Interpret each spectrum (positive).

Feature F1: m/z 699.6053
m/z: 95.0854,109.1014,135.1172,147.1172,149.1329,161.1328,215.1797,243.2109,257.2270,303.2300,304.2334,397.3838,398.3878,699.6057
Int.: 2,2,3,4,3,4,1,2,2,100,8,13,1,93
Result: [M+Na]+ of C47H80O2; probably SE 29:1/18:2, CCCCCC=CCC=CCCCCCCCC(=O)OC1CCC2(C)C(=CCC3C2CCC2(C)C(C(C)CCC(CC)C(C)C)CCC32)C1 or a near isomer. Likely class: Steroids and steroid derivatives. It comes off at 1745 s.
Assigned peaks: 699.6057 C47H80NaO2+ precursor | 397.3838 C29H49+ | 303.2300 C18H32NaO2+ | 161.1328 C12H17+ | 147.1172 C11H15+
Candidates for C47H80O2 [M+Na]+, with the chance of each: 0.79 SE 29:1/18:2, CCCCCC=CCC=CCCCCCCCC(=O)OC1CCC2(C)C(=CCC3C2CCC2(C)C(C(C)CCC(CC)C(C)C)CCC32)C1 | 0.21 other

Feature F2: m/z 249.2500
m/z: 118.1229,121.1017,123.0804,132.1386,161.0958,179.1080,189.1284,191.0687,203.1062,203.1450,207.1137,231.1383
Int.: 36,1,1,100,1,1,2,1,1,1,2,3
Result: Unknown. It comes off at 1748 s.

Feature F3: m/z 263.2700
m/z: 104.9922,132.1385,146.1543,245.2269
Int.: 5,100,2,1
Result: Ion formula probably C14H35N2O2+. It comes off at 1751 s.
Assigned peaks: 132.1385 C7H18NO+

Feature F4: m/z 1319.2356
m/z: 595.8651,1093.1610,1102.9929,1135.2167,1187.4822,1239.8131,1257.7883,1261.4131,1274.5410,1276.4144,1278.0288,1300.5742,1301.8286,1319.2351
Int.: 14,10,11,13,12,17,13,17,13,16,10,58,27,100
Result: Ion formula C90H160NO4+; adduct and structure open. This ion alone may not settle the call. It comes off at 1756 s.

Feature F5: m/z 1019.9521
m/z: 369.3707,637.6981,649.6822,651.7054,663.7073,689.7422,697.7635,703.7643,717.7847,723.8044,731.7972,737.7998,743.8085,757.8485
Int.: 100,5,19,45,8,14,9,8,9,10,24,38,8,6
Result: Ion formula probably C72H123O2+. This scan alone may not settle the call. It comes off at 1758 s.

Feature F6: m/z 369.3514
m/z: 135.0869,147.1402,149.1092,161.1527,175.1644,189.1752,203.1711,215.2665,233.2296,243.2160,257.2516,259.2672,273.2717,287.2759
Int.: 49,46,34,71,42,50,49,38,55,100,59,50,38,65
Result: Ion formula probably C27H45+. This scan alone may not settle the call. Much of the strong signal is not assigned to this ion. It comes off at 1760 s.

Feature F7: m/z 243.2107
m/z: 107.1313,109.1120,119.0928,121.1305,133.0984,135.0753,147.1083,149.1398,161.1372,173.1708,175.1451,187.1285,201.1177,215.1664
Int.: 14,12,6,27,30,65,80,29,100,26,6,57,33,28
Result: Ion formula C18H27+; adduct and structure open. This scan alone may not settle the call. Much of the strong signal is not assigned to this ion. It comes off at 1760 s.

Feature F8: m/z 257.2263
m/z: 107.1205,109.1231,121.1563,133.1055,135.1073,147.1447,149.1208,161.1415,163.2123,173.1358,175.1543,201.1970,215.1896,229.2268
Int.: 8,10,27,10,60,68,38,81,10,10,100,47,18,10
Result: Ion formula C19H29+; adduct and structure open. This scan alone may not settle the call. Much of the strong signal is not assigned to this ion. It comes off at 1760 s.

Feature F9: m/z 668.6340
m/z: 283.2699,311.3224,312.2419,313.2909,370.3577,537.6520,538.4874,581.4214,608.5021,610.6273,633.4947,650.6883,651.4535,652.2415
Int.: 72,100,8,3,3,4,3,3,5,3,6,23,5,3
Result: Ion formula probably C45H82NO2+. This scan alone may not settle the call. Much of the strong signal is not assigned to this ion. It comes off at 1764 s.

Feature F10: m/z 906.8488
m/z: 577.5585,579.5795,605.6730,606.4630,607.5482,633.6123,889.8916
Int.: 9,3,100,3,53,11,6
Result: Ion formula probably C57H112NO6+. This scan alone may not settle the call. It comes off at 1767 s.

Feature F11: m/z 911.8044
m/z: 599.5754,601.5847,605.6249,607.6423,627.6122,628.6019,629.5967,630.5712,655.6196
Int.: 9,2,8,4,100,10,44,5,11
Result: Ion formula C57H108NaO6+; adduct and structure open. This scan alone may not settle the call. It comes off at 1767 s.

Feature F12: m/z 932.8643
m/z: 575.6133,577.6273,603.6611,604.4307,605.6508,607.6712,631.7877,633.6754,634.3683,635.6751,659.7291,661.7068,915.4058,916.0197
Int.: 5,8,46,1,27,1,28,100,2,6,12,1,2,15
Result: Ion formula C59H114NO6+; adduct and structure open. This scan alone may not settle the call. It comes off at 1768 s.

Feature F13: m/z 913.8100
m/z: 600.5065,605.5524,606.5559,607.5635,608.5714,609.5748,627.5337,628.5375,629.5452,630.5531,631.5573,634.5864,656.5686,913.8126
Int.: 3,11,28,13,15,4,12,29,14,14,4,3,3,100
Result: Ion formula probably C57H108NaO6+. The selected precursor is its M+2 isotope peak. It comes off at 1770 s.

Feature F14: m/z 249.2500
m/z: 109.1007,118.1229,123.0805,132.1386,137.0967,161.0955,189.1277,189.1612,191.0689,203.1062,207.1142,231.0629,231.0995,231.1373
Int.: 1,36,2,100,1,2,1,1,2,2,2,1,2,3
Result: No confident match or formula. It comes off at 1780 s.

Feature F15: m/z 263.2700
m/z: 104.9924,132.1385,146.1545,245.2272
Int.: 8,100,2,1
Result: Ion formula probably C14H35N2O2+. It comes off at 1792 s.
Assigned peaks: 132.1385 C7H18NO+

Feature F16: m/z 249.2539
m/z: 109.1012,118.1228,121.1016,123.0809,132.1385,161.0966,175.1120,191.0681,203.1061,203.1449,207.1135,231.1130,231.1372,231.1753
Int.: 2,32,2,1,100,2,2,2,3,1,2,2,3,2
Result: By mass alone: 132.1385 C7H18NO+, 118.1228 C6H16NO+. It comes off at 1797 s.

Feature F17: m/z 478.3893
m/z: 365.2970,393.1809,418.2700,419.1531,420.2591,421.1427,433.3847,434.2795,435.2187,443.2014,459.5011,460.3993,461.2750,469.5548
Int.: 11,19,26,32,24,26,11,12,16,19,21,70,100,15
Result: Ion formula probably C29H52NO4+. This scan alone may not settle the call. It comes off at 1811 s.

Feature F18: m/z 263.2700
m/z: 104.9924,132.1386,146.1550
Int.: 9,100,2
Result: Ion formula probably C14H35N2O2+. It comes off at 1823 s.
Assigned peaks: 132.1386 C7H18NO+

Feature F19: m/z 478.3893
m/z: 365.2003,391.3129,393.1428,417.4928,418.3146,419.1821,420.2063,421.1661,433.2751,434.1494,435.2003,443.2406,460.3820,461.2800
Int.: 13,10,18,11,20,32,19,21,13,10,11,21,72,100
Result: Ion formula probably C29H52NO4+. It comes off at 1840 s.

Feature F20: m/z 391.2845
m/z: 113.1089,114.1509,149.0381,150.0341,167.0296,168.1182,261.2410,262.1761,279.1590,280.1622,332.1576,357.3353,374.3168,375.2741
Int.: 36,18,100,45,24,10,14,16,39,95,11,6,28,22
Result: Ion C24H39O4+, likely [M+H]+ of C24H38O4; structure open. Much of the strong signal is not assigned to this ion. It comes off at 1851 s.

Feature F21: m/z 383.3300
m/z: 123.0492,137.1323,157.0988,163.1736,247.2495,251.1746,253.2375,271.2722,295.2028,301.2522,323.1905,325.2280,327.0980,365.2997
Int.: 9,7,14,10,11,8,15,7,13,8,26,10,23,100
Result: Ion formula probably C27H43O+. This scan alone may not settle the call. It comes off at 1854 s.

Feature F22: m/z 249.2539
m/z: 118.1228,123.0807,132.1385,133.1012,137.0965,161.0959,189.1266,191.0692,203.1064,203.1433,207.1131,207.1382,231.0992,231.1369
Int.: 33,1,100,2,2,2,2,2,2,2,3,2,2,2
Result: By mass alone: 132.1385 C7H18NO+, 118.1228 C6H16NO+. It comes off at 1862 s.

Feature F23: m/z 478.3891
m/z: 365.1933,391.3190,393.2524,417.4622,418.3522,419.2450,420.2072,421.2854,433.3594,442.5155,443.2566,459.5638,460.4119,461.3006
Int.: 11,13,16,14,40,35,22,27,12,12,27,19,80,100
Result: Ion formula probably C29H52NO4+. This scan alone may not settle the call. It comes off at 1870 s.

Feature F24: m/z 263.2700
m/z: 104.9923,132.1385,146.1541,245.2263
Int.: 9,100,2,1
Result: Ion formula probably C14H35N2O2+. It comes off at 1892 s.
Assigned peaks: 132.1385 C7H18NO+

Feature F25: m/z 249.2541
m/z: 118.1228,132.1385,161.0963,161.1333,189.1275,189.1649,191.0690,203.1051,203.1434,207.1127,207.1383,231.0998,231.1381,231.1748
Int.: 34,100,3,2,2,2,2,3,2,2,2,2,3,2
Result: By mass alone: 132.1385 C7H18NO+, 118.1228 C6H16NO+. It comes off at 1896 s.

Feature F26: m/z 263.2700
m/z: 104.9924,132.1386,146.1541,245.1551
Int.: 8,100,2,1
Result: Ion formula probably C14H35N2O2+. It comes off at 1935 s.
Assigned peaks: 132.1386 C7H18NO+

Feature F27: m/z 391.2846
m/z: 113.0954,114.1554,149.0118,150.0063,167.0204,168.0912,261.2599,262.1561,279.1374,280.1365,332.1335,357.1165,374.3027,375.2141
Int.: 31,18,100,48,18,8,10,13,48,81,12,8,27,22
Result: Ion formula probably C24H39O4+. Much of the strong signal is not assigned to this ion. It comes off at 1962 s.

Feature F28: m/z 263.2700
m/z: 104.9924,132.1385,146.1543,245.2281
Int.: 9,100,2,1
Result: Ion formula probably C14H35N2O2+. It comes off at 1969 s.
Assigned peaks: 132.1385 C7H18NO+

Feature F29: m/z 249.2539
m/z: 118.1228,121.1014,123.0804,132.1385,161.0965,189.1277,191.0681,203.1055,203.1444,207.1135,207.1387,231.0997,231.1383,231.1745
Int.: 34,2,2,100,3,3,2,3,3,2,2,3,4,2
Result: By mass alone: 132.1385 C7H18NO+, 118.1228 C6H16NO+. It comes off at 1984 s.

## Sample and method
Source: Homo sapiens
MS platform: LTQ Velos ETD
Material: blood plasma
Method: LC-MS/MS lipidomics, positive mode
Project: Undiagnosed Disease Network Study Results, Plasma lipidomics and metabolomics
